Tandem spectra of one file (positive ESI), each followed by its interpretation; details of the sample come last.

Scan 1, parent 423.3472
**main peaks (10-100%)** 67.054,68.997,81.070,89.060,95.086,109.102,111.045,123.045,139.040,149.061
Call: Ion formula probably C26H47O4+. RT = 867 s.
Peak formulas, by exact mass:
- 123.045: C7H7O2+
- 111.045: C6H7O2+
- 109.102: C8H13+
- 95.086: C7H11+
- 81.070: C6H9+
- 68.997: C3HO2+
- 67.054: C5H7+

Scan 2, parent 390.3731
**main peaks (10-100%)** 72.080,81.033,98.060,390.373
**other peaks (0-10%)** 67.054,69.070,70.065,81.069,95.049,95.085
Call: Likely formula C26H47NO ([M+H]+, ion C26H48NO+). Class: Pyrrolidines. RT = 869 s.
Peak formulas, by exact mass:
- 390.373: C26H48NO+ precursor
- 98.060: C5H8NO+
- 95.085: C7H11+
- 95.049: C6H7O+
- 81.069: C6H9+
- 81.033: C5H5O+
- 72.080: C4H10N+
- 70.065: C4H8N+
- 69.070: C5H9+
- 67.054: C5H7+

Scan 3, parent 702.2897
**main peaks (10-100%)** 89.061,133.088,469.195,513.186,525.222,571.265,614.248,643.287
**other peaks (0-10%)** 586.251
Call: Ranked ion formulas (unconfirmed): C32H49NO14P+ (score 0.11, explains 78%). RT = 872 s

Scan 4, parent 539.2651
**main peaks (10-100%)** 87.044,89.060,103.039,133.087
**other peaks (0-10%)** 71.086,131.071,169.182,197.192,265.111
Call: Small ions: 131.071 C6H11O3+, 103.039 C4H7O3+, 89.060 C4H9O2+, 87.044 C4H7O2+, 71.086 C5H11+. RT = 873 s

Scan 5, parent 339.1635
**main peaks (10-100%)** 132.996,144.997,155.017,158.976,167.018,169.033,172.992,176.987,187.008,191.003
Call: No annotation. RT = 897 s

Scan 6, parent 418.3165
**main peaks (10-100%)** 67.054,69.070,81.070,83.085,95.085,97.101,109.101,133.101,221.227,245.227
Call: Ranked ion formulas (unconfirmed): C22H44NO6+ (score 0.73, explains 90%). If C22H44NO6+: fragment formulas: 221.227 C16H29+, 133.101 C10H13+, 109.101 C8H13+, 97.101 C7H13+, 95.085 C7H11+, 83.085 C6H11+, 81.070 C6H9+, 69.070 C5H9+, 67.054 C5H7+. RT = 899 s

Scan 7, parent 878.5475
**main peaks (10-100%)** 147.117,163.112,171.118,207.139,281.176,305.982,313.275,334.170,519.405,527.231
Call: Small ions: 163.112 C11H15O+, 147.117 C11H15+. RT = 917 s

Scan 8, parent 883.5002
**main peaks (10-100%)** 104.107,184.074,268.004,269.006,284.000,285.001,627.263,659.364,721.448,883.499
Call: Losses from the precursor: C6H10O5 to 721.448. Small ions: 104.107 C5H14NO+. RT = 917 s

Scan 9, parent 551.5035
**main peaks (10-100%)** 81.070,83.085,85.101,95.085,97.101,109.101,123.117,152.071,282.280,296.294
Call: Ion formula C35H67O4+; adduct and structure open. Class: Glycerolipids. RT = 919 s.
Peak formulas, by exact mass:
- 123.117: C9H15+
- 109.101: C8H13+
- 97.101: C7H13+
- 95.085: C7H11+
- 85.101: C6H13+
- 83.085: C6H11+
- 81.070: C6H9+

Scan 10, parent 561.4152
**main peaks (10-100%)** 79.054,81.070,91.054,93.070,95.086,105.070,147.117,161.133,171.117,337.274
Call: Ion formula probably C34H57O6+. RT = 924 s.
Peak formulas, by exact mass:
- 337.274: C21H37O3+
- 171.117: C13H15+
- 161.133: C12H17+
- 147.117: C11H15+
- 105.070: C8H9+
- 95.086: C7H11+
- 93.070: C7H9+
- 91.054: C7H7+
- 81.070: C6H9+
- 79.054: C6H7+

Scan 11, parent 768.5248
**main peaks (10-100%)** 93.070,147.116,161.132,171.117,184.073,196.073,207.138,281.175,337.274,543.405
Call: Small ions: 171.117 C13H15+, 161.132 C12H17+, 147.116 C11H15+, 93.070 C7H9+. RT = 925 s

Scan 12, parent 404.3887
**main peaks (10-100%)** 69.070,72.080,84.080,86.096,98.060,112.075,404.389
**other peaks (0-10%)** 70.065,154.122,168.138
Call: Likely formula C27H49NO ([M+H]+, ion C27H50NO+). RT = 926 s.
Peak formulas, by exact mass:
- 404.389: C27H50NO+ precursor
- 168.138: C10H18NO+
- 154.122: C9H16NO+
- 112.075: C6H10NO+
- 98.060: C5H8NO+
- 86.096: C5H12N+
- 84.080: C5H10N+
- 72.080: C4H10N+
- 70.065: C4H8N+
- 69.070: C5H9+

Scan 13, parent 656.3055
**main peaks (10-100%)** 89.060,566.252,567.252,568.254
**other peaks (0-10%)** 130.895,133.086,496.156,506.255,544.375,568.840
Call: Small ions: 133.086 C6H13O3+, 89.060 C4H9O2+. RT = 934 s

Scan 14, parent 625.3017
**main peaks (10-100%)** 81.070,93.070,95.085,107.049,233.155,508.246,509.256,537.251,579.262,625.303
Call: Small ions: 107.049 C7H7O+, 95.085 C7H11+, 93.070 C7H9+, 81.070 C6H9+. RT = 944 s

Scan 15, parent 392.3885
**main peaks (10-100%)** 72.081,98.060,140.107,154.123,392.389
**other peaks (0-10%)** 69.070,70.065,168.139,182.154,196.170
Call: Tentatively the lipid FA 22:1 amide of pyrrolidine (C26H49NO, [M+H]+). RT = 947 s.
Peak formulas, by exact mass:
- 392.389: C26H50NO+ precursor
- 182.154: C11H20NO+
- 168.139: C10H18NO+
- 154.123: C9H16NO+
- 140.107: C8H14NO+
- 98.060: C5H8NO+
- 72.081: C4H10N+
- 70.065: C4H8N+

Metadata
Organism or sample type: Piper
Mass spectrometer: Orbitrap ID-X
Preparation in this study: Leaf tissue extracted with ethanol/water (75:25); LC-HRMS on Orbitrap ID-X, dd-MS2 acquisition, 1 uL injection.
Material: leaf
Method: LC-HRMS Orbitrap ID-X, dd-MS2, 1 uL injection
Extract: ethanol/water 75:25
Project: Piper Plants LC-HRMS Screening
Accession: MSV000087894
